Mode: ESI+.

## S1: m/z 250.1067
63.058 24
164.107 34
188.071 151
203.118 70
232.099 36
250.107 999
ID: C13H16NO4+; most likely C13H15NO4 as [M+H]+. No structure assigned. Eluted at 0.5 min.
Annotated peaks: 164.107: C10H14NO+ loss of C3H2O3; 188.071: C11H10NO2+ loss of C2H6O2; 250.107: C13H16NO4+ precursor

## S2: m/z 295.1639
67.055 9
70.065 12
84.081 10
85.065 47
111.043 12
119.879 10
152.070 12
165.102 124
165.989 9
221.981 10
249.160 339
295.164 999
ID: C15H23N2O4+; most likely C15H22N2O4 as [M+H]+. No structure assigned. Eluted at 0.5 min.
Annotated peaks: 85.065: C5H9O+; 165.102: C9H13N2O+ loss of C6H10O3; 249.160: C14H21N2O2+ loss of CH2O2; 295.164: C15H23N2O4+ precursor

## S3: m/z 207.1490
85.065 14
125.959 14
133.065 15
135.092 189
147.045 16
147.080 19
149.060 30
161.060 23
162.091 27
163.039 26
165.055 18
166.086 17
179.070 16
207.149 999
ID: C12H19N2O+; most likely C12H18N2O as [M+H]+. No structure assigned. Eluted at 0.5 min.
Annotated peaks: 85.065: C5H9O+ loss of C7H10N2; 133.065: C9H9O+ loss of C3H10N2; 135.092: C8H11N2+ loss of C4H8O; 147.080: C10H11O+ loss of C2H8N2; 162.091: C10H12NO+ loss of C2H7N; 207.149: C12H19N2O+ precursor

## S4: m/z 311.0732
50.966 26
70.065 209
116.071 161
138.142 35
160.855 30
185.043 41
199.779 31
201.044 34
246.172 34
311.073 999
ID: Low-mass fragments fit 116.071 C5H10NO2+, 70.065 C4H8N+. Formula: undetermined. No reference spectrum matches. Eluted at 0.6 min.

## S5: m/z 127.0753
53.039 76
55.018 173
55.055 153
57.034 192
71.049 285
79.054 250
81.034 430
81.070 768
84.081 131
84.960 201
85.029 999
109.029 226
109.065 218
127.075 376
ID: Neutral losses: H2O to 109.065, C3H6 to 85.029, CH2O2 to 81.070, C2H6O to 81.034. Low-mass fragments fit 109.065 C7H9O+, 85.029 C4H5O2+, 81.070 C6H9+, 81.034 C5H5O+, 79.054 C6H7+, 71.049 C4H7O+, 57.034 C3H5O+, 55.055 C4H7+, 55.018 C3H3O+, 53.039 C4H5+. Formula: undetermined. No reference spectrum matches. Eluted at 0.6 min.

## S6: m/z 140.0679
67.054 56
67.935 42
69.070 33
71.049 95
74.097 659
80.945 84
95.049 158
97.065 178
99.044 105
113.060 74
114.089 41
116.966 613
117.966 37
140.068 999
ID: Ion formula probably C5H11NNaO2+. The call may need more than this one scan. Much of the strong signal is not assigned to this ion. Eluted at 0.6 min.

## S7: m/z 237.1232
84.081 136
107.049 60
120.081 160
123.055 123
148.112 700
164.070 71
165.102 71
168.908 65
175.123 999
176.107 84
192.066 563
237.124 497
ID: Ion formula C12H17N2O3+; adduct and structure open. This scan alone may not settle the call. Eluted at 0.7 min.
Annotated peaks: 84.081: C5H10N+ loss of C7H7NO3; 107.049: C7H7O+ loss of C5H10N2O2; 120.081: C8H10N+ loss of C4H7NO3; 123.055: C6H7N2O+ loss of C6H10O2; 148.112: C10H14N+ loss of C2H3NO3; 164.070: C9H10NO2+ loss of C3H7NO; 165.102: C9H13N2O+ loss of C3H4O2; 175.123: C11H15N2+ loss of CH2O3; 176.107: C11H14NO+ loss of CH3NO2; 192.066: C10H10NO3+ loss of C2H7N; 237.124: C12H17N2O3+ precursor
Candidates for C12H18N2O4 [M+H-H2O]+, with the chance of each: pyrraline, NC(CCCCn1c(C=O)ccc1CO)C(=O)O (12%); other (88%)

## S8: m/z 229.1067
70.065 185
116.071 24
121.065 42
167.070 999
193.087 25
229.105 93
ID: Low-mass fragments fit 167.070 C9H11O3+, 70.065 C4H8N+. Formula: undetermined. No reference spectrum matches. Eluted at 0.7 min.

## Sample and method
Organism: Homo sapiens
Mass spectrometer: Q Exactive
Sample metadata: treatment: sleep restriction/sleep loss; extract: ethanol-water (9:1); method: C18 reverse phase, positive mode, Q Exactive; time: visit 2; material: stool
Data set: ONR Primary - Stool
Keywords: metabolomics, GNPS, Humans, Sleep
